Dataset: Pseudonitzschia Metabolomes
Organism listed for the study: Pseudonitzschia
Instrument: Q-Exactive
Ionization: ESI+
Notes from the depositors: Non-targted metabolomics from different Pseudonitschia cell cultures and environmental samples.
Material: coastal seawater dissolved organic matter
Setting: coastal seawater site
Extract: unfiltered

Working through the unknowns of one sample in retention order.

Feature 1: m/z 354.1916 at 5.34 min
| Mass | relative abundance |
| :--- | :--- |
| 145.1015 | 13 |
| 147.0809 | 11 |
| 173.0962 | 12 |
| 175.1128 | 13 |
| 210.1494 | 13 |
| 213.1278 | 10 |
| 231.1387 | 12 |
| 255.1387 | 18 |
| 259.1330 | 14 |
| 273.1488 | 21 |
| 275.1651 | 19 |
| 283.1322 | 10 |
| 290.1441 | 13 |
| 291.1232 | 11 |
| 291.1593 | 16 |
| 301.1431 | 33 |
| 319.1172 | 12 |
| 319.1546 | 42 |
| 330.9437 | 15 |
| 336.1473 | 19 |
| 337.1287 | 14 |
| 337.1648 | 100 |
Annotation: Fragments with one fitting formula: 145.1015 C11H13+.

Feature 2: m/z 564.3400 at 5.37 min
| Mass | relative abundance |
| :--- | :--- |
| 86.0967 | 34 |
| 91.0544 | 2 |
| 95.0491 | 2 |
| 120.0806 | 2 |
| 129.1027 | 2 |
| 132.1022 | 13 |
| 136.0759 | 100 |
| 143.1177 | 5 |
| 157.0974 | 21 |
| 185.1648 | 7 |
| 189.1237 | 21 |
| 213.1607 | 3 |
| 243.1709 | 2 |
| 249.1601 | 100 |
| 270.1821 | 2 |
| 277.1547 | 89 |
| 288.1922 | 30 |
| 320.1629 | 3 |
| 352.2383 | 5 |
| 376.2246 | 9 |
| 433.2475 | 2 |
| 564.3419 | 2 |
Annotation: Fragments with one fitting formula: 157.0974 C7H13N2O2+, 136.0759 C8H10NO+, 132.1022 C6H14NO2+, 86.0967 C5H12N+. Possible markers: 136.0759 (tyrosine immonium), 86.0967 (leucine or isoleucine immonium).

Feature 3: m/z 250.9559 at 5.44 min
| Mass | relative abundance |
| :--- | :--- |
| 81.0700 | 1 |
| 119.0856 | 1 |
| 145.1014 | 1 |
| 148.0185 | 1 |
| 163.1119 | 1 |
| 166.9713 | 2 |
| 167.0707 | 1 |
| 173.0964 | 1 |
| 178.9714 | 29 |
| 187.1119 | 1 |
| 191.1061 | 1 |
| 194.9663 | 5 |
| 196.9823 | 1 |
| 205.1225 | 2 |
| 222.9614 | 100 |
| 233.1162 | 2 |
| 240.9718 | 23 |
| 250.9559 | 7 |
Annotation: Likely inorganic or metal-containing ion. Confidence 0.80.

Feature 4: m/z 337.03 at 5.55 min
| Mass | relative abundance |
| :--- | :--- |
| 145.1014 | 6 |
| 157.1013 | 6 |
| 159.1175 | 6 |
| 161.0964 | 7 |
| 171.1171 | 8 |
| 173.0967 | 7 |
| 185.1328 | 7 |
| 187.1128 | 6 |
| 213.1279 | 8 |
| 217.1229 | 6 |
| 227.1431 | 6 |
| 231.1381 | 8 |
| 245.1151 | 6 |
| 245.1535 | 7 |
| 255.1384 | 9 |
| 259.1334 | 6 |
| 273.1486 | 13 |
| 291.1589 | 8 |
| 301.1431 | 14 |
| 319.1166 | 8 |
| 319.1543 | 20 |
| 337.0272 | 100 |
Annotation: No confident match or formula.

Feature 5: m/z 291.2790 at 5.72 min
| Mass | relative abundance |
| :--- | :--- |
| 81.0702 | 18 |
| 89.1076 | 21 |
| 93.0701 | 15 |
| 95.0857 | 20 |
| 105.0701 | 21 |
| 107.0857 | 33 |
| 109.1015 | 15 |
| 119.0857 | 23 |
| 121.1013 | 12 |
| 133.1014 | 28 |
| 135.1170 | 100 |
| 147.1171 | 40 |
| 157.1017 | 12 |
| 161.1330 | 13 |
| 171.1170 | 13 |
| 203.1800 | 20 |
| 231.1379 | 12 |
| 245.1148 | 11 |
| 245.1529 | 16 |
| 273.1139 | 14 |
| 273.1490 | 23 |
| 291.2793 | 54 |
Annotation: Fragments with one fitting formula: 161.1330 C12H17+, 147.1171 C11H15+, 135.1170 C10H15+, 133.1014 C10H13+, 121.1013 C9H13+, 119.0857 C9H11+, 109.1015 C8H13+, 107.0857 C8H11+, 105.0701 C8H9+, 95.0857 C7H11+, 93.0701 C7H9+, 89.1076 C4H13N2+, 81.0702 C6H9+.

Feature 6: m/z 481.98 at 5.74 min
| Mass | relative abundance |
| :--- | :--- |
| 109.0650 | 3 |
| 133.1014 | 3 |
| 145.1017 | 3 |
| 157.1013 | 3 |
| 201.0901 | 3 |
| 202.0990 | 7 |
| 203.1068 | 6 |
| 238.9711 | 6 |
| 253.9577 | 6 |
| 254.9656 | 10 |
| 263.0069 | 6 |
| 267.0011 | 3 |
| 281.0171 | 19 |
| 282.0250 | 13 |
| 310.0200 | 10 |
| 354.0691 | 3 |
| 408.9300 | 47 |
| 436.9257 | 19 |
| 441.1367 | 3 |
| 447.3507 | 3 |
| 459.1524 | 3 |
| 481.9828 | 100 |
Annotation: Fragments with one fitting formula: 157.1013 C12H13+, 145.1017 C11H13+, 133.1014 C10H13+, 109.0650 C7H9O+.

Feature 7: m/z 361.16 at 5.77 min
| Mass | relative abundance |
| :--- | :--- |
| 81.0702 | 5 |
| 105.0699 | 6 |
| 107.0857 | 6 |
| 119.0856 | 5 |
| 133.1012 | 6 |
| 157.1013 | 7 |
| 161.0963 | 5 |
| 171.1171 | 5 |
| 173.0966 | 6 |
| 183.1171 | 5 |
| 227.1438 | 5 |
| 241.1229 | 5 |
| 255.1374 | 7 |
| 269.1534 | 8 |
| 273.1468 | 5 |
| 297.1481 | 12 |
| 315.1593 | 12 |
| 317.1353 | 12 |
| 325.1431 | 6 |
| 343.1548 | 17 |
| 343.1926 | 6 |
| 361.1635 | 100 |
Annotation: Fragments with one fitting formula: 171.1171 C13H15+, 157.1013 C12H13+, 133.1012 C10H13+, 119.0856 C9H11+, 107.0857 C8H11+, 105.0699 C8H9+, 81.0702 C6H9+.

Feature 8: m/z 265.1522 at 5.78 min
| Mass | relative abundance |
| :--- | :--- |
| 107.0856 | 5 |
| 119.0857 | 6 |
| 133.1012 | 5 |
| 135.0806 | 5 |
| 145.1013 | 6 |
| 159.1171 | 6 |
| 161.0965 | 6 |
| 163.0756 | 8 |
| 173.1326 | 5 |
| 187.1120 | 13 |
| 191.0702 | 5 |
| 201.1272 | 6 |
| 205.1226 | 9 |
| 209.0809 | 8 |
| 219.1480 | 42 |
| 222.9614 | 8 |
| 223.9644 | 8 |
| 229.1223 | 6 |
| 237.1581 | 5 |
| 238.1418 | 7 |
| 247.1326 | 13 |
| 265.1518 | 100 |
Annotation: Fragments with one fitting formula: 107.0856 C8H11+.

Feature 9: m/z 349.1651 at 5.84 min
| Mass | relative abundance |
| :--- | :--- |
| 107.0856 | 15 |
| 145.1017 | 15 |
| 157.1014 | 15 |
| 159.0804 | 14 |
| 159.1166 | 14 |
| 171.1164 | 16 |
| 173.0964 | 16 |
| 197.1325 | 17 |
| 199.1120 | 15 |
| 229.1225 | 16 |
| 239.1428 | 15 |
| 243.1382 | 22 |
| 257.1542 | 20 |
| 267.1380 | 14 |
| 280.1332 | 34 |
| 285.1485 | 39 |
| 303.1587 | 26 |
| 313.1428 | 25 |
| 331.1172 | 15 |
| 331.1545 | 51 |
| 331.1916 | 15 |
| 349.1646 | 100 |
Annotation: Fragments with one fitting formula: 171.1164 C13H15+, 159.1166 C12H15+, 157.1014 C12H13+, 145.1017 C11H13+, 107.0856 C8H11+.

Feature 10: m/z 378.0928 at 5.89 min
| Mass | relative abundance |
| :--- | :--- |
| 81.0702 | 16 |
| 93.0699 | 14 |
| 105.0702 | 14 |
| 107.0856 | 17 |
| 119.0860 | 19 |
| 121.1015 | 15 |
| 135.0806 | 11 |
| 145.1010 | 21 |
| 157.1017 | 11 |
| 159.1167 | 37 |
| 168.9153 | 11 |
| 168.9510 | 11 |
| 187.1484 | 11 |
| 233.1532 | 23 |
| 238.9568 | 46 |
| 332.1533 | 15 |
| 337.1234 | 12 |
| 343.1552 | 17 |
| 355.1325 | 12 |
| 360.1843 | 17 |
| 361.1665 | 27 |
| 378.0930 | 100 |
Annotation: Fragments with one fitting formula: 159.1167 C12H15+, 157.1017 C12H13+, 145.1010 C11H13+, 135.0806 C9H11O+, 121.1015 C9H13+, 119.0860 C9H11+, 107.0856 C8H11+, 105.0702 C8H9+, 93.0699 C7H9+, 81.0702 C6H9+.

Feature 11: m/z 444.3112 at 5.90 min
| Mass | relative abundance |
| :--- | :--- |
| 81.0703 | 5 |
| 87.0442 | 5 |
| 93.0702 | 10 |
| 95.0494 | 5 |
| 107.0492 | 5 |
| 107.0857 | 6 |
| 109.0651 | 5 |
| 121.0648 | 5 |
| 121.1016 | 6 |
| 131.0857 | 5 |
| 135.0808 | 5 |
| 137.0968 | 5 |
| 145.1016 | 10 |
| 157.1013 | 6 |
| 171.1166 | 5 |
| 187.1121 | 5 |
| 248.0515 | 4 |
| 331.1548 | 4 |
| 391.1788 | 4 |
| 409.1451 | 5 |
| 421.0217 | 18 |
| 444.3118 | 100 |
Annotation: Fragments with one fitting formula: 171.1166 C13H15+, 157.1013 C12H13+, 145.1016 C11H13+, 137.0968 C9H13O+, 135.0808 C9H11O+, 131.0857 C10H11+, 121.1016 C9H13+, 109.0651 C7H9O+, 107.0857 C8H11+, 107.0492 C7H7O+, 95.0494 C6H7O+, 93.0702 C7H9+, 87.0442 C4H7O2+, 81.0703 C6H9+.

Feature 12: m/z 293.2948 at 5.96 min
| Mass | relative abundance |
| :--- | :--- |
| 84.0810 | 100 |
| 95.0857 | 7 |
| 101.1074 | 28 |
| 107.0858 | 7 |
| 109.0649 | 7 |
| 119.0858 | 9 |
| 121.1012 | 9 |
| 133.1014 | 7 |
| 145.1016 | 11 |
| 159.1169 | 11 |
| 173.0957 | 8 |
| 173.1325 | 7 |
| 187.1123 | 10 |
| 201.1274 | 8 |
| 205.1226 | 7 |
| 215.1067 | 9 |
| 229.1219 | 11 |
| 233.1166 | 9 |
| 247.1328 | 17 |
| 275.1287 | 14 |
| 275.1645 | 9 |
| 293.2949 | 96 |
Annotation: Fragments with one fitting formula: 121.1012 C9H13+, 107.0858 C8H11+, 101.1074 C5H13N2+, 95.0857 C7H11+, 84.0810 C5H10N+. Possible markers: 84.0810 (lysine or pipecolate immonium).

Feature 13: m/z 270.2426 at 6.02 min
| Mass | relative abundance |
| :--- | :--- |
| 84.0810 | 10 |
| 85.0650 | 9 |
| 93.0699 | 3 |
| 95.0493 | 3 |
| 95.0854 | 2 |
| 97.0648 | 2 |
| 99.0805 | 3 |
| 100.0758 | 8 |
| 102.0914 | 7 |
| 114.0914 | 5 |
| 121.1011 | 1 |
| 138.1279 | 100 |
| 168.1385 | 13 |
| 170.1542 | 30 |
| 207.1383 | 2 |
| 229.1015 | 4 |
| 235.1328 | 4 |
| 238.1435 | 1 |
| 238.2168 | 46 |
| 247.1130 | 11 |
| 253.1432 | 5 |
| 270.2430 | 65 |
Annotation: Fragments with one fitting formula: 170.1542 C10H20NO+, 168.1385 C10H18NO+, 138.1279 C9H16N+, 102.0914 C5H12NO+, 100.0758 C5H10NO+, 85.0650 C5H9O+, 84.0810 C5H10N+.

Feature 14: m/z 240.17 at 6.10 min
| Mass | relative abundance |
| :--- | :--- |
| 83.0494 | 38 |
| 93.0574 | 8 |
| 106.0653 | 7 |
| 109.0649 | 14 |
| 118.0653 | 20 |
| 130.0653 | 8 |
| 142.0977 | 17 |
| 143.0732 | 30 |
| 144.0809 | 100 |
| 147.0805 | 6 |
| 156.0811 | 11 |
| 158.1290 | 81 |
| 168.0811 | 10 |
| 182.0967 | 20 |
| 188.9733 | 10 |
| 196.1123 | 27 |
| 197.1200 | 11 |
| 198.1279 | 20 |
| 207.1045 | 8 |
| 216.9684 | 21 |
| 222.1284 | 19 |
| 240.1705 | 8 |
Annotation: Fragments with one fitting formula: 158.1290 C7H16N3O+, 142.0977 C6H12N3O+, 109.0649 C7H9O+, 106.0653 C7H8N+, 83.0494 C5H7O+.

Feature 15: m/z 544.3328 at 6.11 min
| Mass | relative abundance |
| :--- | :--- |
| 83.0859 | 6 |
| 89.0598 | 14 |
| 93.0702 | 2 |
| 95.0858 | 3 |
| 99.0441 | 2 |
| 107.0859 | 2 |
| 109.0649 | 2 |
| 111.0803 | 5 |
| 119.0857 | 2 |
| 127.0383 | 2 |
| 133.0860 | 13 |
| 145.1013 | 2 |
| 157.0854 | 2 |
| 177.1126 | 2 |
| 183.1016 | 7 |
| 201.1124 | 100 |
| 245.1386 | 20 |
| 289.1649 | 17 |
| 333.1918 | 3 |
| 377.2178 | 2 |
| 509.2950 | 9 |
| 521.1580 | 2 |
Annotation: Fragments with one fitting formula: 89.0598 C4H9O2+, 83.0859 C6H11+.

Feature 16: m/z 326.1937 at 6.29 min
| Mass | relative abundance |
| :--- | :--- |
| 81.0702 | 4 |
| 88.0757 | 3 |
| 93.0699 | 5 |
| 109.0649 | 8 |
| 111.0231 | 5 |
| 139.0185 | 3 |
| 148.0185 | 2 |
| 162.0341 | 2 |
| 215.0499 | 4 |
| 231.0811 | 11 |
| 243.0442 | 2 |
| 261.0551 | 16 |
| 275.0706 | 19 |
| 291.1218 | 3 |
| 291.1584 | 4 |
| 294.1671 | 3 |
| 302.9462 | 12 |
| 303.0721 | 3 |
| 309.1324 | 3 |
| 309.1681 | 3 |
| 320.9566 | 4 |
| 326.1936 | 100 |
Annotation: Fragments with one fitting formula: 109.0649 C7H9O+, 93.0699 C7H9+, 88.0757 C4H10NO+, 81.0702 C6H9+.

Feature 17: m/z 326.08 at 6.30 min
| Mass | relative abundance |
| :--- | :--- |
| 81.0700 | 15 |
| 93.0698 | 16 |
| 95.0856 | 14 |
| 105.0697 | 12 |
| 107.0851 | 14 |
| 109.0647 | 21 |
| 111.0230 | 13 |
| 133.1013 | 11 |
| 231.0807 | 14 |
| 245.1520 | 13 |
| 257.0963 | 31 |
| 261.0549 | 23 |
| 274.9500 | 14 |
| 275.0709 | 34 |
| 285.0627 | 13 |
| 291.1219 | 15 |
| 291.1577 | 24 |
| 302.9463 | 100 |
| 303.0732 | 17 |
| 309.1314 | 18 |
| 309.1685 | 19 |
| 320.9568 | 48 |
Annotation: Fragments with one fitting formula: 133.1013 C10H13+, 107.0851 C8H11+, 105.0697 C8H9+, 95.0856 C7H11+, 93.0698 C7H9+, 81.0700 C6H9+.

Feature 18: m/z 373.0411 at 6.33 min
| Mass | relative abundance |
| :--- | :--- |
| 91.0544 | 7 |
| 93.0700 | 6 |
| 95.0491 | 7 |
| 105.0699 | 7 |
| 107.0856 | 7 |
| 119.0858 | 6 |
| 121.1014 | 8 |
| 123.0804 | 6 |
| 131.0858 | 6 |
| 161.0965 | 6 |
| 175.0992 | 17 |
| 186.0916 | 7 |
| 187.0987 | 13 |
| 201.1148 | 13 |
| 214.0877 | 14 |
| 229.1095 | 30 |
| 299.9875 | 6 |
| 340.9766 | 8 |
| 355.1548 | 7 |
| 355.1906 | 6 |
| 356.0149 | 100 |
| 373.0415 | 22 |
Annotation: Fragments with one fitting formula: 131.0858 C10H11+, 121.1014 C9H13+, 119.0858 C9H11+, 107.0856 C8H11+, 105.0699 C8H9+, 93.0700 C7H9+, 91.0544 C7H7+.

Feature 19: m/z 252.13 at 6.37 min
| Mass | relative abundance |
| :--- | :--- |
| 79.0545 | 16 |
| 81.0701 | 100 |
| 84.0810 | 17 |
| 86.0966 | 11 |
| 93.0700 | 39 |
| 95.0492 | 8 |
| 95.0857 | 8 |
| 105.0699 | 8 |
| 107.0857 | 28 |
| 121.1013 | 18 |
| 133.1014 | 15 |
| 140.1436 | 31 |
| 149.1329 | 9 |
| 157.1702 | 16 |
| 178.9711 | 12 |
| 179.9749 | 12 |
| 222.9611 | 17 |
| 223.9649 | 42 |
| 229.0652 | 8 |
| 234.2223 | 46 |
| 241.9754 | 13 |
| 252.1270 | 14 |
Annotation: Fragments with one fitting formula: 95.0492 C6H7O+.

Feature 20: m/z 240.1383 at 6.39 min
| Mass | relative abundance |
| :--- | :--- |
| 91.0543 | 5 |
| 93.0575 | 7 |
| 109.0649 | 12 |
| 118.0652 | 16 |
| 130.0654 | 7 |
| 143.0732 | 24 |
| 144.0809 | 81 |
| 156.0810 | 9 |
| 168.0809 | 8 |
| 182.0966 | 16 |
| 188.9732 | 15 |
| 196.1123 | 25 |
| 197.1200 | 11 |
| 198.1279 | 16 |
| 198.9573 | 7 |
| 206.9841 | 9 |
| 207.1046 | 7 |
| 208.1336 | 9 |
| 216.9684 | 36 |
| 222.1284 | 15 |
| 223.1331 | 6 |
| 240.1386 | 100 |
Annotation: Fragments with one fitting formula: 156.0810 C11H10N+, 144.0809 C10H10N+, 130.0654 C9H8N+, 118.0652 C8H8N+, 109.0649 C7H9O+, 91.0543 C7H7+.

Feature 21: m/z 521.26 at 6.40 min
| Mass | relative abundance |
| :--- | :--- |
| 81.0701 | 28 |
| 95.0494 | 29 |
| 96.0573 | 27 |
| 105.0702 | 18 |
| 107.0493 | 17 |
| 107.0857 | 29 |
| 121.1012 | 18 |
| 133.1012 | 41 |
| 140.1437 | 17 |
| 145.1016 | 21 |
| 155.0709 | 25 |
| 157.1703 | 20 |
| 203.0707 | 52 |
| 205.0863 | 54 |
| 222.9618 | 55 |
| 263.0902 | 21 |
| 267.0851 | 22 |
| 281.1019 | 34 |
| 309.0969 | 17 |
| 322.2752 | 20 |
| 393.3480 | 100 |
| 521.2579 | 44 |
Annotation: Fragments with one fitting formula: 157.1703 C9H21N2+, 155.0709 C8H11O3+, 145.1016 C11H13+, 140.1437 C9H18N+, 133.1012 C10H13+, 121.1012 C9H13+, 107.0857 C8H11+, 107.0493 C7H7O+, 105.0702 C8H9+, 95.0494 C6H7O+, 81.0701 C6H9+.

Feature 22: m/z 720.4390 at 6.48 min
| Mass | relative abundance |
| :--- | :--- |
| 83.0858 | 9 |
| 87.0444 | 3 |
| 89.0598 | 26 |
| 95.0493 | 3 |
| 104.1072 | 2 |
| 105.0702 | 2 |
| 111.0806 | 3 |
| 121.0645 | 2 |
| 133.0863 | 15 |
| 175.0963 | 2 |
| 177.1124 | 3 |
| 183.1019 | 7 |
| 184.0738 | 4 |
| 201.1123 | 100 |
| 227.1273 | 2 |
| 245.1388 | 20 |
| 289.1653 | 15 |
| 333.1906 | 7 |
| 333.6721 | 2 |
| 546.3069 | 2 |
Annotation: Fragments with one fitting formula: 133.0863 C6H13O3+, 89.0598 C4H9O2+, 83.0858 C6H11+. Possible markers: 89.0598 (polyethylene glycol unit).
